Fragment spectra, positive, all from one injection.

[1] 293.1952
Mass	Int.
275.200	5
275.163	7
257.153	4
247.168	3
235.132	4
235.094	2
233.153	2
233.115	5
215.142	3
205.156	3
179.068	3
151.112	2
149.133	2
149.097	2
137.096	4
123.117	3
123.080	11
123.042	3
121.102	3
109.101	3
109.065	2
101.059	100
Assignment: Best ion formula, uncertain: C14H29O6+. The call may need more than this one scan. Estimated probability 0.61. RT 187 s.

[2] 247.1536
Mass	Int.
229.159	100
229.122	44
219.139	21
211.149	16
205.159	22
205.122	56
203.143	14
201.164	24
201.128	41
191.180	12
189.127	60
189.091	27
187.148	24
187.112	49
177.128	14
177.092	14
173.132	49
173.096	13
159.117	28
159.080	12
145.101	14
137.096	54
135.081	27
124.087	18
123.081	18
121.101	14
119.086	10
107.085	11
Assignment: Best ion formula, uncertain: C12H23O5+. The call may need more than this one scan. RT 190 s.

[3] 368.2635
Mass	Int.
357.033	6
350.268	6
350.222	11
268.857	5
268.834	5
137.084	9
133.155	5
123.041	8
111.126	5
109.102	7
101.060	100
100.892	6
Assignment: Low-mass fragments fit 109.102 C8H13+, 101.060 C5H9O2+. Tentative formulas, best first: C17H38NO7+ (score 0.43, explains 41%). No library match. RT 197 s.

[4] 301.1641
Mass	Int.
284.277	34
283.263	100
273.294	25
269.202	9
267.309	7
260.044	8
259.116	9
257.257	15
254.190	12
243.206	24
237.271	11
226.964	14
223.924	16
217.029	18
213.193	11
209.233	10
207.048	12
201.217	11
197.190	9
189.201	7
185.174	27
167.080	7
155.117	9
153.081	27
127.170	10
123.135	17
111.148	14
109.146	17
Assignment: Best ion formula, uncertain: C15H25O6+. This ion alone may not settle the call. Much of the strong signal is not assigned to this ion. RT 224 s.

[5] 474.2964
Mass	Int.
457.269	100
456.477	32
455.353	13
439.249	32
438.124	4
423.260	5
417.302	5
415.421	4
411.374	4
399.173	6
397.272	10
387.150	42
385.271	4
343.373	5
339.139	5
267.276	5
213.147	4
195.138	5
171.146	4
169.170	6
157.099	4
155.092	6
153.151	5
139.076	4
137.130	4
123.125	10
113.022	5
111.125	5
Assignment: Low-mass fragments fit 169.170 C10H21N2+, 155.092 C6H11N4O+. No confident formula. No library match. RT 285 s.

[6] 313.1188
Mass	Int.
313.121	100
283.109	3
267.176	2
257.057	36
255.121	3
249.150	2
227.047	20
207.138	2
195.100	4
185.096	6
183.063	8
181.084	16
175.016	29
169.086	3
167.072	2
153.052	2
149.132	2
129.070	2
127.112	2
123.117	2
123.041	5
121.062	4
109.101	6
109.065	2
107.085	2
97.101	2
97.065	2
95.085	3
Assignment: Precursor loses C4H8 to 257.057. Low-mass fragments fit 129.070 C10H9+, 127.112 C8H15O+, 123.117 C9H15+, 109.101 C8H13+, 109.065 C7H9O+, 107.085 C8H11+, 97.065 C6H9O+, 95.085 C7H11+. Tentative formulas, best first: C15H22O5P+ (score 0.33, explains 65%). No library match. RT 303 s.

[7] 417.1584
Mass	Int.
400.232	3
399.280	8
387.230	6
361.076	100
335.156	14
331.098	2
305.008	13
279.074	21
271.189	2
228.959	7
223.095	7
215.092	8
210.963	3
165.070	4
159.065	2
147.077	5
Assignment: Best ion formula, uncertain: C19H31O6P2+. This scan alone may not settle the call. Much of the strong signal is not assigned to this ion. RT 393 s.

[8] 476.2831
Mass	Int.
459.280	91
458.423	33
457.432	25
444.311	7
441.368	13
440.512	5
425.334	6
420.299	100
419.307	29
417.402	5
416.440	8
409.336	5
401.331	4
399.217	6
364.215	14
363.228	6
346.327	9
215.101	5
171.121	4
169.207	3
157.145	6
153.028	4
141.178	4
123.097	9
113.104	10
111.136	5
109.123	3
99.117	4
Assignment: Best ion formula, uncertain: C23H42NO9+. This scan alone may not settle the call. RT 413 s.

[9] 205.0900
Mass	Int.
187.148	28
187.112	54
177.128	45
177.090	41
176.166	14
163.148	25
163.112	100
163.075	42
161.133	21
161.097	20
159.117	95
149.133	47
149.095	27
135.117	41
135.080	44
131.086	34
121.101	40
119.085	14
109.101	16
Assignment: Low-mass fragments fit 159.117 C12H15+, 109.101 C8H13+. No confident formula. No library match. RT 434 s.

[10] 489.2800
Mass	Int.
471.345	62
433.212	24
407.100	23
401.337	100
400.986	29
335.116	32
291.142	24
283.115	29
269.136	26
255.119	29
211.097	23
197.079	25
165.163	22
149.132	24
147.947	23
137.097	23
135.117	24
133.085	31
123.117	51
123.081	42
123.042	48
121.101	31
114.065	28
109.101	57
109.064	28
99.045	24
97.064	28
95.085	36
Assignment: Low-mass fragments fit 149.132 C11H17+, 135.117 C10H15+, 123.081 C8H11O+, 121.101 C9H13+, 109.101 C8H13+, 99.045 C5H7O2+, 97.064 C6H9O+, 95.085 C7H11+. No confident formula. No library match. RT 438 s.

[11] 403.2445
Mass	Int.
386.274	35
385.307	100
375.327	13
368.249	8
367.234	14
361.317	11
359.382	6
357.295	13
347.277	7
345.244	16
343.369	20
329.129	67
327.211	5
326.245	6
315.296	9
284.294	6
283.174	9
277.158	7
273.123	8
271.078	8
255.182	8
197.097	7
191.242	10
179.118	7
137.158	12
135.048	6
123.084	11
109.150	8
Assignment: Best ion formula, uncertain: C22H36NaO5+. This scan alone may not settle the call. Much of the strong signal is not assigned to this ion. RT 440 s.

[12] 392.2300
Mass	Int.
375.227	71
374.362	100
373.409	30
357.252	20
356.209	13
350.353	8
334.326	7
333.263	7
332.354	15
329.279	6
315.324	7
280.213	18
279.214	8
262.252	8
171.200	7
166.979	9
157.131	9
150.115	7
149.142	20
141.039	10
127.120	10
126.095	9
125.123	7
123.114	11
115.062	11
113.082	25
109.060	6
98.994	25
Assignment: Low-mass fragments fit 113.082 C4H9N4+. No confident formula. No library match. RT 450 s.

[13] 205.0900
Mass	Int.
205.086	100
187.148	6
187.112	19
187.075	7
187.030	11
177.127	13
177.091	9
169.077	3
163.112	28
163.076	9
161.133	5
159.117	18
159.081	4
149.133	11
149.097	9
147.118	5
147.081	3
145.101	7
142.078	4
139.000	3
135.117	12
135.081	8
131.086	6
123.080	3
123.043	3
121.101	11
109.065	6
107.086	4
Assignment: No confident formula. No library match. RT 464 s.

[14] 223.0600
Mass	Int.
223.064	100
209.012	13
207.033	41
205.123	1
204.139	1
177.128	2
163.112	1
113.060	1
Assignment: Likely siloxane background ion. Estimated probability 0.95. RT 536 s.

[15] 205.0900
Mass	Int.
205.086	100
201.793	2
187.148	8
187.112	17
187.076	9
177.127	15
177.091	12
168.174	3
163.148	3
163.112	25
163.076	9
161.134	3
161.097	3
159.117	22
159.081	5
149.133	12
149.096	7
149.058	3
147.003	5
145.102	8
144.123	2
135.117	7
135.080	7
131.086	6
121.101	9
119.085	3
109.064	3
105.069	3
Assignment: Low-mass fragments fit 159.117 C12H15+. No confident formula. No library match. RT 573 s.

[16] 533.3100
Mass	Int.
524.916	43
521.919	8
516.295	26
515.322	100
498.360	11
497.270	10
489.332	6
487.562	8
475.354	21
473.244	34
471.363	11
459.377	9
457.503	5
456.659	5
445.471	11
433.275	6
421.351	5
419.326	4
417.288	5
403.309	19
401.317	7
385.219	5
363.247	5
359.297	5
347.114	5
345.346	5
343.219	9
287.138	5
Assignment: Best ion formula, uncertain: C30H45O8+. This scan alone may not settle the call. Much of the strong signal is not assigned to this ion. RT 588 s.

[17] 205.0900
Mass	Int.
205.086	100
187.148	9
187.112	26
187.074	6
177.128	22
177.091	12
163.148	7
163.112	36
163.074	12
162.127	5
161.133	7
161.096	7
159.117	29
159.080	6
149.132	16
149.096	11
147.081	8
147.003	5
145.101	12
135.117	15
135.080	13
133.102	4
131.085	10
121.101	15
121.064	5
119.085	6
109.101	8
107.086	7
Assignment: Low-mass fragments fit 159.117 C12H15+, 131.085 C10H11+, 109.101 C8H13+. No confident formula. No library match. RT 598 s.

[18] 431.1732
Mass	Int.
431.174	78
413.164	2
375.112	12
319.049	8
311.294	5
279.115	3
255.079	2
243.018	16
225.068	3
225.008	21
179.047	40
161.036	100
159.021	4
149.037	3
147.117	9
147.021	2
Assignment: Precursor loses C4H8 to 375.112. Best ion formula, uncertain: C20H33O6P2+. Estimated probability 0.52. RT 611 s.
Candidates for C20H32O6P2 [M+H]+, with the chance of each: COP1OCC2(CO1)COP(Oc1ccc(C(C)(C)C)cc1C(C)(C)C)OC2 (in silico): 18% | not listed: 82%

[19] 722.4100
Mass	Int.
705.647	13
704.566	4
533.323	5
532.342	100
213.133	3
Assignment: Best ion formula, uncertain: C42H57N3NaO6+. This scan alone may not settle the call. Estimated probability 0.54. RT 658 s.
Candidates for C42H57N3O6 [M+Na]+, with the chance of each: Antioxidant TH-1790, Cc1cc(C(C)(C)C)c(O)c(C)c1Cn1c(=O)n(Cc2c(C)cc(C(C)(C)C)c(O)c2C)c(=O)n(Cc2c(C)cc(C(C)(C)C)c(O)c2C)c1=O: 25% | not listed: 75%

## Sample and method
Source: Homo sapiens
Instrument: LTQ Orbitrap Velos
Material: hepatocarcinoma cell line cells
Time: 0 h
Method: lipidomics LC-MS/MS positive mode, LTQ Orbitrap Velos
Treatment: mock infection (no virus)
Extract: chloroform/methanol lipid phase (MPLEx)
Title: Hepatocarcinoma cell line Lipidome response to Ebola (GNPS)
Tags: omics, lipidomics, Ebola
MassIVE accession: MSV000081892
